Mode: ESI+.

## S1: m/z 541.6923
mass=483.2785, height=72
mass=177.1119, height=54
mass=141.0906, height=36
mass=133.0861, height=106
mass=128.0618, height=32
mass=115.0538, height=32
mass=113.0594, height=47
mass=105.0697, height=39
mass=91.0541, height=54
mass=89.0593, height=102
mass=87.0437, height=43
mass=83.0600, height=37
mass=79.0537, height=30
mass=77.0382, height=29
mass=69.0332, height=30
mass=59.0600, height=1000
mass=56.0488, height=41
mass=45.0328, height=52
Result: Small ions: 91.0541 C7H7+, 89.0593 C4H9O2+, 59.0600 C2H7N2+. Eluted at 438 s.

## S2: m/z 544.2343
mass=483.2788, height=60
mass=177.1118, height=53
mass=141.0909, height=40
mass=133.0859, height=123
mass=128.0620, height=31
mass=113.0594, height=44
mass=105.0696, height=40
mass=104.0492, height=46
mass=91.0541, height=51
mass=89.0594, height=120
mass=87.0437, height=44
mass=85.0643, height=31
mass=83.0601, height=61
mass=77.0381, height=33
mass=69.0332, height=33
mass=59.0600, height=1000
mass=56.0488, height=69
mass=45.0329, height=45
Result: Small ions: 91.0541 C7H7+, 89.0594 C4H9O2+, 83.0601 C4H7N2+, 59.0600 C2H7N2+. Formula candidates: C20H38N3O14+ (79% of fragment height). Eluted at 439 s.

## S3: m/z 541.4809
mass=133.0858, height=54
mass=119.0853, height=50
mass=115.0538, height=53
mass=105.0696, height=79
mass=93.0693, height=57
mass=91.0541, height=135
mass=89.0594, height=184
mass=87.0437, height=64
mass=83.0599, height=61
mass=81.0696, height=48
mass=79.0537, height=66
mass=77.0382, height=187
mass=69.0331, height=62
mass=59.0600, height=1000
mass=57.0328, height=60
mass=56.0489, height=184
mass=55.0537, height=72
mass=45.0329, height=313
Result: Small ions: 119.0853 C9H11+, 105.0696 C8H9+, 91.0541 C7H7+, 89.0594 C4H9O2+, 87.0437 C4H7O2+, 77.0382 C6H5+, 69.0331 C4H5O+, 59.0600 C2H7N2+. Eluted at 440 s.

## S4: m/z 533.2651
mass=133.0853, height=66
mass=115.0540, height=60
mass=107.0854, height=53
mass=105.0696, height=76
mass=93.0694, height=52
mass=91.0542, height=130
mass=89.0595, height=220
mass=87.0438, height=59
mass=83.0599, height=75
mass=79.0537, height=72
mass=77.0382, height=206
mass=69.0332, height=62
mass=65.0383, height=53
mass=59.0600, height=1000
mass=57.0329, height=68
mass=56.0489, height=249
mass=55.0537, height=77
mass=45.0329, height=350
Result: Small ions: 115.0540 C9H7+, 107.0854 C8H11+, 105.0696 C8H9+, 91.0542 C7H7+, 89.0595 C4H9O2+, 87.0438 C4H7O2+, 77.0382 C6H5+, 69.0332 C4H5O+, 65.0383 C5H5+, 59.0600 C2H7N2+. Eluted at 440 s.

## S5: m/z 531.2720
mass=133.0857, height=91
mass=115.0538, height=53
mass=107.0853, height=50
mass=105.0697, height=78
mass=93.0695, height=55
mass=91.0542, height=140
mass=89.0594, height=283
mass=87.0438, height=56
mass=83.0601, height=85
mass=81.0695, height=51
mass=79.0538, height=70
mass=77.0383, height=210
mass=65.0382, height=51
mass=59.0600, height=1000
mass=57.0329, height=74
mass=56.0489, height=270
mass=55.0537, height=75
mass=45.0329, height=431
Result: Small ions: 107.0853 C8H11+, 105.0697 C8H9+, 93.0695 C7H9+, 91.0542 C7H7+, 89.0594 C4H9O2+, 87.0438 C4H7O2+, 83.0601 C4H7N2+, 81.0695 C6H9+, 77.0383 C6H5+, 65.0382 C5H5+, 59.0600 C2H7N2+. Eluted at 441 s.

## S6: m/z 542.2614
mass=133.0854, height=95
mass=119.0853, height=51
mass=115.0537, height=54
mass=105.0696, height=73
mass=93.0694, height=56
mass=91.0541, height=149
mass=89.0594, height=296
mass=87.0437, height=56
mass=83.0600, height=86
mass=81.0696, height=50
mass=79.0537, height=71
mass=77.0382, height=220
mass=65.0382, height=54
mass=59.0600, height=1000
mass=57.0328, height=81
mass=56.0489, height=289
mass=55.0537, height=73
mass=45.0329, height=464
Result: Small ions: 119.0853 C9H11+, 105.0696 C8H9+, 91.0541 C7H7+, 89.0594 C4H9O2+, 87.0437 C4H7O2+, 83.0600 C4H7N2+, 77.0382 C6H5+, 65.0382 C5H5+, 59.0600 C2H7N2+. Eluted at 442 s.

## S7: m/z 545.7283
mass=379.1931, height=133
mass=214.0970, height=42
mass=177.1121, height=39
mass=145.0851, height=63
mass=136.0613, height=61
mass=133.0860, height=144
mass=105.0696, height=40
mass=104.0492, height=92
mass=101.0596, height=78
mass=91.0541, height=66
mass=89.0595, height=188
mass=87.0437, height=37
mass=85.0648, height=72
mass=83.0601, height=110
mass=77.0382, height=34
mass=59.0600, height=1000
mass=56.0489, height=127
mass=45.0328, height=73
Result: Small ions: 104.0492 C7H6N+, 101.0596 C5H9O2+, 91.0541 C7H7+, 89.0595 C4H9O2+, 85.0648 C5H9O+, 83.0601 C4H7N2+, 59.0600 C2H7N2+. Eluted at 443 s.

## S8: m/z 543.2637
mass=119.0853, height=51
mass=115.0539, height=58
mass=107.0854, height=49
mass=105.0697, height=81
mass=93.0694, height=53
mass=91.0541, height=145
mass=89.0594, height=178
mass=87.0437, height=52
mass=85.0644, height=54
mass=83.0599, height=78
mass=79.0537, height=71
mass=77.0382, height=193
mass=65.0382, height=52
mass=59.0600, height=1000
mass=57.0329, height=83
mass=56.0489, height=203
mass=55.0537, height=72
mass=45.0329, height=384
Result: Small ions: 119.0853 C9H11+, 115.0539 C9H7+, 105.0697 C8H9+, 91.0541 C7H7+, 89.0594 C4H9O2+, 87.0437 C4H7O2+, 85.0644 C5H9O+, 77.0382 C6H5+, 65.0382 C5H5+, 59.0600 C2H7N2+. Eluted at 443 s.

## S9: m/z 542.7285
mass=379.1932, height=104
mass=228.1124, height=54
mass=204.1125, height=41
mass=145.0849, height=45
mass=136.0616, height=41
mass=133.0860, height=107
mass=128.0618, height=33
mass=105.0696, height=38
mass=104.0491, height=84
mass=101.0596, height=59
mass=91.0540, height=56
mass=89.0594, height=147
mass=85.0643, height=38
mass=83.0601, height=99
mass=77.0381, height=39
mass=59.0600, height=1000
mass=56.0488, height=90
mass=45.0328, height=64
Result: Small ions: 104.0491 C7H6N+, 101.0596 C5H9O2+, 91.0540 C7H7+, 89.0594 C4H9O2+, 83.0601 C4H7N2+, 59.0600 C2H7N2+. Eluted at 445 s.

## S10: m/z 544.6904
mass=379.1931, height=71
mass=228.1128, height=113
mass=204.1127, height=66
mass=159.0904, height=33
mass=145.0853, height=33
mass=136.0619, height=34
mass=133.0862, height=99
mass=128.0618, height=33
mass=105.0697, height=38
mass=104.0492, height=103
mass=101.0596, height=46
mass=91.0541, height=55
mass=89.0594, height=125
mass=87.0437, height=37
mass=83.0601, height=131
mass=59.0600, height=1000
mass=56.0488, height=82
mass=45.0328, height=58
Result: Small ions: 104.0492 C7H6N+, 91.0541 C7H7+, 89.0594 C4H9O2+, 83.0601 C4H7N2+, 59.0600 C2H7N2+. Eluted at 446 s.

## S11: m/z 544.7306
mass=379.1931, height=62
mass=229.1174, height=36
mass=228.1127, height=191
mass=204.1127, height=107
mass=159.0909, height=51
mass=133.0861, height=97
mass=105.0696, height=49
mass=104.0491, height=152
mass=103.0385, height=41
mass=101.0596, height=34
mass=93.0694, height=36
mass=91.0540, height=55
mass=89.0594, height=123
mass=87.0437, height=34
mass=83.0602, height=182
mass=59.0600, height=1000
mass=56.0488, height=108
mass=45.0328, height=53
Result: Small ions: 104.0491 C7H6N+, 91.0540 C7H7+, 89.0594 C4H9O2+, 83.0602 C4H7N2+, 59.0600 C2H7N2+. Eluted at 446 s.

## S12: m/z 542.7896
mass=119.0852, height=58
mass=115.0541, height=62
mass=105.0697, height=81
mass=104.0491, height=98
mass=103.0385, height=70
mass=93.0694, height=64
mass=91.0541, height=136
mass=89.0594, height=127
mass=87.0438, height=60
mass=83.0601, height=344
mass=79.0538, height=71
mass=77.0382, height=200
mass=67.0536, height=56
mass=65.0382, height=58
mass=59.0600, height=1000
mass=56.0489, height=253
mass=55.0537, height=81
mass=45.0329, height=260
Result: Small ions: 119.0852 C9H11+, 115.0541 C9H7+, 105.0697 C8H9+, 104.0491 C7H6N+, 91.0541 C7H7+, 89.0594 C4H9O2+, 87.0438 C4H7O2+, 83.0601 C4H7N2+, 77.0382 C6H5+, 65.0382 C5H5+, 59.0600 C2H7N2+. Eluted at 447 s.

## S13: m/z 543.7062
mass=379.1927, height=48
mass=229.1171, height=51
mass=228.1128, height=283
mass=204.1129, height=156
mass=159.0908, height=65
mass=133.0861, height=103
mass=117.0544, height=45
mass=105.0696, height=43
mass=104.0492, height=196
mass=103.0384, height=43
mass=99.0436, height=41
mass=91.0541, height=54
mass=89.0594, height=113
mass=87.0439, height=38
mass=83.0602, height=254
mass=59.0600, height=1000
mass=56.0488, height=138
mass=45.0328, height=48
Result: Small ions: 104.0492 C7H6N+, 91.0541 C7H7+, 89.0594 C4H9O2+, 83.0602 C4H7N2+, 59.0600 C2H7N2+. Eluted at 447 s.

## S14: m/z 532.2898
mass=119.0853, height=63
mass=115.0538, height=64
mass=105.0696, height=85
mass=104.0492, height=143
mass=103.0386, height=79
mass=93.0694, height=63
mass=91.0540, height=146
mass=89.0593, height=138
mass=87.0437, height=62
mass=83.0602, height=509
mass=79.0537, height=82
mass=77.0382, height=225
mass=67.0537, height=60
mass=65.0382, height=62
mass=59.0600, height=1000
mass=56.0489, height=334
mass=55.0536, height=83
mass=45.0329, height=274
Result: Small ions: 119.0853 C9H11+, 105.0696 C8H9+, 104.0492 C7H6N+, 103.0386 C4H7O3+, 91.0540 C7H7+, 89.0593 C4H9O2+, 87.0437 C4H7O2+, 83.0602 C4H7N2+, 77.0382 C6H5+, 65.0382 C5H5+, 59.0600 C2H7N2+. Eluted at 447 s.

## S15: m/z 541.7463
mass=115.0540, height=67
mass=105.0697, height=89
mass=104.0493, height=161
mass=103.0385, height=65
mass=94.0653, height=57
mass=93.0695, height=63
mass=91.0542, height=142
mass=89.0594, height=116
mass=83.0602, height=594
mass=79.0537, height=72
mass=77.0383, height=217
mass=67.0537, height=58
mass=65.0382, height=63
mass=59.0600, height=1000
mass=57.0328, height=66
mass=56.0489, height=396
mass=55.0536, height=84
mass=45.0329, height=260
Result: Small ions: 115.0540 C9H7+, 105.0697 C8H9+, 104.0493 C7H6N+, 94.0653 C6H8N+, 91.0542 C7H7+, 89.0594 C4H9O2+, 83.0602 C4H7N2+, 77.0383 C6H5+, 65.0382 C5H5+, 59.0600 C2H7N2+. Eluted at 448 s.

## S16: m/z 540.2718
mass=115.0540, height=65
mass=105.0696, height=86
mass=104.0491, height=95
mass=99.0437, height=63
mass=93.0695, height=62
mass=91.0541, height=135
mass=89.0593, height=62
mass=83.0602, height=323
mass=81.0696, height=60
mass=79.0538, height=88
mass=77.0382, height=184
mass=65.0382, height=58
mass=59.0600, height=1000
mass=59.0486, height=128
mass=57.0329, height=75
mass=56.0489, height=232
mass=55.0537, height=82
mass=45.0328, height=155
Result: Small ions: 115.0540 C9H7+, 105.0696 C8H9+, 104.0491 C7H6N+, 99.0437 C5H7O2+, 91.0541 C7H7+, 89.0593 C4H9O2+, 83.0602 C4H7N2+, 81.0696 C6H9+, 77.0382 C6H5+, 65.0382 C5H5+, 59.0600 C2H7N2+. Eluted at 450 s.

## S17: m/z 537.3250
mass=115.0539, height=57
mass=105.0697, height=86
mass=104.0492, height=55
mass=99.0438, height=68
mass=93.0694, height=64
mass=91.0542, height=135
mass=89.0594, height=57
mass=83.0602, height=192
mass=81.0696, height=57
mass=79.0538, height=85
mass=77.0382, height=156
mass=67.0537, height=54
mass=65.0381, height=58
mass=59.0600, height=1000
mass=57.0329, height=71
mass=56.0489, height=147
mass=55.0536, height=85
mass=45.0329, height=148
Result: Small ions: 115.0539 C9H7+, 105.0697 C8H9+, 104.0492 C7H6N+, 99.0438 C5H7O2+, 91.0542 C7H7+, 89.0594 C4H9O2+, 83.0602 C4H7N2+, 81.0696 C6H9+, 77.0382 C6H5+, 59.0600 C2H7N2+. Eluted at 451 s.

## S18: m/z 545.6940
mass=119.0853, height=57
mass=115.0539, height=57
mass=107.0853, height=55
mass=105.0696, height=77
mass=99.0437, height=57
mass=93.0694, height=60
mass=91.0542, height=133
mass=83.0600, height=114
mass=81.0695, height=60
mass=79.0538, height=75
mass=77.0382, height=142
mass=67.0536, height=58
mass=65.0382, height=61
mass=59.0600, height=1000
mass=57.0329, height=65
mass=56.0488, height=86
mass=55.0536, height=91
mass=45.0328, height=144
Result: Small ions: 119.0853 C9H11+, 115.0539 C9H7+, 107.0853 C8H11+, 105.0696 C8H9+, 99.0437 C5H7O2+, 91.0542 C7H7+, 83.0600 C4H7N2+, 81.0695 C6H9+, 77.0382 C6H5+, 65.0382 C5H5+, 59.0600 C2H7N2+. Eluted at 452 s.

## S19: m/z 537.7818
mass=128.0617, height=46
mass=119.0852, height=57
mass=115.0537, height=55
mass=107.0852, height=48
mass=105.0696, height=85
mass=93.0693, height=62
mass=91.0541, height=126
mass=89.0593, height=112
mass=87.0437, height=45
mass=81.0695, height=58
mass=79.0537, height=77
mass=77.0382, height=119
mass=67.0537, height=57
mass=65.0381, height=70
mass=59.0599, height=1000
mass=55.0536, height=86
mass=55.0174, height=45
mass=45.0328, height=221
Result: Small ions: 119.0852 C9H11+, 105.0696 C8H9+, 91.0541 C7H7+, 81.0695 C6H9+, 77.0382 C6H5+. Eluted at 454 s.

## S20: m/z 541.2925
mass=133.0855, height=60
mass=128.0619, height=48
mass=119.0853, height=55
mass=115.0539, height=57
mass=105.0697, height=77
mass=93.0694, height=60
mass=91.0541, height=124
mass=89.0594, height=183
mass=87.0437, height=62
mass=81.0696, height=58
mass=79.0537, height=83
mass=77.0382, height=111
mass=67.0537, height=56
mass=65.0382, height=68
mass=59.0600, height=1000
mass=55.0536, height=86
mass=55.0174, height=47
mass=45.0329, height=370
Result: Small ions: 119.0853 C9H11+, 115.0539 C9H7+, 105.0697 C8H9+, 91.0541 C7H7+, 89.0594 C4H9O2+, 87.0437 C4H7O2+, 81.0696 C6H9+, 77.0382 C6H5+, 65.0382 C5H5+, 59.0600 C2H7N2+. Eluted at 456 s.

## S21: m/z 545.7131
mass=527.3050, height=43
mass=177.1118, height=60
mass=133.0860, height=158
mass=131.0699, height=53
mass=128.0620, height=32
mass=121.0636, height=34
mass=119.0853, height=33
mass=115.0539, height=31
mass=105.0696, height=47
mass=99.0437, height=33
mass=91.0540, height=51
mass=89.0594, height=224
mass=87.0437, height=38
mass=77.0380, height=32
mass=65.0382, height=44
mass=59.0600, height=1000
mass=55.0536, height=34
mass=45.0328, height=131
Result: Small ions: 91.0540 C7H7+, 89.0594 C4H9O2+, 59.0600 C2H7N2+. Eluted at 456 s.

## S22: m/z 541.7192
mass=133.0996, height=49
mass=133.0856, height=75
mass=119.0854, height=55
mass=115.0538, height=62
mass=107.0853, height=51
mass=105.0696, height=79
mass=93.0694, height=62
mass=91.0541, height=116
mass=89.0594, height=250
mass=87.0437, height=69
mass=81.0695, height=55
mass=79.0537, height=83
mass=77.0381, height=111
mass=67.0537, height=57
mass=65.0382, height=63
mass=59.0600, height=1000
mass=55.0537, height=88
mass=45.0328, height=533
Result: Small ions: 119.0854 C9H11+, 107.0853 C8H11+, 105.0696 C8H9+, 91.0541 C7H7+, 89.0594 C4H9O2+, 87.0437 C4H7O2+, 81.0695 C6H9+, 65.0382 C5H5+, 59.0600 C2H7N2+. Eluted at 457 s.

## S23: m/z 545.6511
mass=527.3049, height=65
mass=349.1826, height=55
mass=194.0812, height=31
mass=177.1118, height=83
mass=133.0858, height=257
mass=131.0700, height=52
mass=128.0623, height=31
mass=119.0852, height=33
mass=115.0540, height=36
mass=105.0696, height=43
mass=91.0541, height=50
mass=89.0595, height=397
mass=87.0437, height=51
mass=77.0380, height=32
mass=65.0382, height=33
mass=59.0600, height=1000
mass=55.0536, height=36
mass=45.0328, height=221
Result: Small ions: 131.0700 C6H11O3+, 91.0541 C7H7+, 89.0595 C4H9O2+, 87.0437 C4H7O2+, 59.0600 C2H7N2+. Eluted at 457 s.

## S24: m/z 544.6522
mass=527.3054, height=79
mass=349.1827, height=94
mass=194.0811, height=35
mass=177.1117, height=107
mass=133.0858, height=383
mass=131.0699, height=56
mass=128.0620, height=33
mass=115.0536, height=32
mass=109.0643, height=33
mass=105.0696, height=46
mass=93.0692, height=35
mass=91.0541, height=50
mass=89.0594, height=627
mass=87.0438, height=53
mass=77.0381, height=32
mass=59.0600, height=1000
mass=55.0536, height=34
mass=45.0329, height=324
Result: Small ions: 91.0541 C7H7+, 89.0594 C4H9O2+, 87.0438 C4H7O2+, 59.0600 C2H7N2+. Eluted at 458 s.

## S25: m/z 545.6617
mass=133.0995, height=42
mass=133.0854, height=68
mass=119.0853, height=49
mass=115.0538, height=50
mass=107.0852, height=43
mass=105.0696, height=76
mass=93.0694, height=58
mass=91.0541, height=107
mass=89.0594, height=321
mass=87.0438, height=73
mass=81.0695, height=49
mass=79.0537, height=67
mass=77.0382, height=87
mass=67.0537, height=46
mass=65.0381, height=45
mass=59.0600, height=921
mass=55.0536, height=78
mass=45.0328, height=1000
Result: Small ions: 105.0696 C8H9+, 91.0541 C7H7+, 89.0594 C4H9O2+, 87.0438 C4H7O2+, 77.0382 C6H5+, 59.0600 C2H7N2+. Eluted at 458 s.

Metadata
Organism listed for the study: Water
Preparation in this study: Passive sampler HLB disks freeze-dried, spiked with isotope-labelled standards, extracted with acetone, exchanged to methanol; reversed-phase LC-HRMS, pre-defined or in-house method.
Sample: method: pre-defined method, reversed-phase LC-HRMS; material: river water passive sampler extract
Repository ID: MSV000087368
